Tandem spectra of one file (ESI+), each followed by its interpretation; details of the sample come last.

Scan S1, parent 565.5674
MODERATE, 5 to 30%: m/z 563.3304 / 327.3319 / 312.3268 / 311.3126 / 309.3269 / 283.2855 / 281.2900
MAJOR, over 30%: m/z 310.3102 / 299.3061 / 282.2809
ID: Best ion formula, uncertain: C36H73N2O2+. RT 10.9 min.

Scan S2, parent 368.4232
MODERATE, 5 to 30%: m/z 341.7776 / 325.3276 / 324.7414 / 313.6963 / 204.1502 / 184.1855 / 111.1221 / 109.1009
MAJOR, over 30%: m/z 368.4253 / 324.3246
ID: By mass alone: 109.1009 C8H13+. No confident formula. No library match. RT 12.0 min.

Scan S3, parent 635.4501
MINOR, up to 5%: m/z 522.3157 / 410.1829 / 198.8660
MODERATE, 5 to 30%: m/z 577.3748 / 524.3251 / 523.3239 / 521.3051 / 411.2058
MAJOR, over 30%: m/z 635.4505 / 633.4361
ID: Ranked ion formulas (unconfirmed): C37H63O8+, score 0.12. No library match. RT 11.0 min.

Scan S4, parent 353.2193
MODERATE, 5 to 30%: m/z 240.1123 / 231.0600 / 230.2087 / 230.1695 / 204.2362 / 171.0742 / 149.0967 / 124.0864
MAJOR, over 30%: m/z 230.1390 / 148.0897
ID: By mass alone: 149.0967 C10H13O+, 124.0864 C6H10N3+. No confident formula. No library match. RT 13.3 min.

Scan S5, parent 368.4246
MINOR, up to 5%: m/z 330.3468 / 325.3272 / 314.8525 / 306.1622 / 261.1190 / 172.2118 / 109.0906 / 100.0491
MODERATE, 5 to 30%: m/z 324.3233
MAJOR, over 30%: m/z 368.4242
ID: Best ion formula, uncertain: C25H54N+. RT 13.1 min.

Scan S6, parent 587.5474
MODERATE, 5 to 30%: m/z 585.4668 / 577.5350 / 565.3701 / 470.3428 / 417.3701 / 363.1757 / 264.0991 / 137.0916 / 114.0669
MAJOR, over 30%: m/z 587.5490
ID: Best ion formula, uncertain: C36H72N2NaO2+. Another ion of the same compound would help confirm this. RT 10.7 min.

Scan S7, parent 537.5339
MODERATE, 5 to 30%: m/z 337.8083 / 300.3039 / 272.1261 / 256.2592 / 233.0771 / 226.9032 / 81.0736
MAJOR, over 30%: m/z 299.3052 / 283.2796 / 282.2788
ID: Best ion formula, uncertain: C34H69N2O2+. Much of the strong signal is not assigned to this ion. RT 11.0 min.

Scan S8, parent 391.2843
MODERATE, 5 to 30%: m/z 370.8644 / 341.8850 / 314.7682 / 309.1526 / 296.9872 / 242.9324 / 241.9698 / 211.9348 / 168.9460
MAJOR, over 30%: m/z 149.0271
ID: Best ion formula, uncertain: C24H39O4+. Much of the strong signal is not assigned to this ion. RT 13.8 min.

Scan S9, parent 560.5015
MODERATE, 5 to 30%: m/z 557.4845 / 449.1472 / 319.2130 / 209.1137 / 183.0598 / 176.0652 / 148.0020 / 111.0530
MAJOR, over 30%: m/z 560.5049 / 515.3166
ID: Composition C34H67NNaO3+; not identified further. Another ion of the same compound would help confirm this. RT 12.8 min.

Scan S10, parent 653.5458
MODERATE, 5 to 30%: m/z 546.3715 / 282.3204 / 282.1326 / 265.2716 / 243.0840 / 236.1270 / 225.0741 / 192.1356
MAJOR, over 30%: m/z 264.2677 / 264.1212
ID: Best ion formula, uncertain: C38H73N2O6+. RT 11.6 min.

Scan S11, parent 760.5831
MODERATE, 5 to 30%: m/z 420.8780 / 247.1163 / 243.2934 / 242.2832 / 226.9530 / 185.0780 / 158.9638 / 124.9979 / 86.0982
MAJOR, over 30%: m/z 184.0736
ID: Probably PC 34:1, C42H82NO8P, as [M+H]+. RT 13.2 min.
Peaks:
- 242.2832 = C16H36N+
- 184.0736 = C5H15NO4P+

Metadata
Source: Mus musculus
MS platform: maXis
Study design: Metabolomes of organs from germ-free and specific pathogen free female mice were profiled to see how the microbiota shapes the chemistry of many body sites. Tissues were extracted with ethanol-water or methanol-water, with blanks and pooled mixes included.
Health: healthy
Extract: methanol-water (1:1)
Sex: female
Genotype: germ free
Method: extraction methanol-water (1:1); C18 positive ESI
Study: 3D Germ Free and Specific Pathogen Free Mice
Keywords: mouse
MassIVE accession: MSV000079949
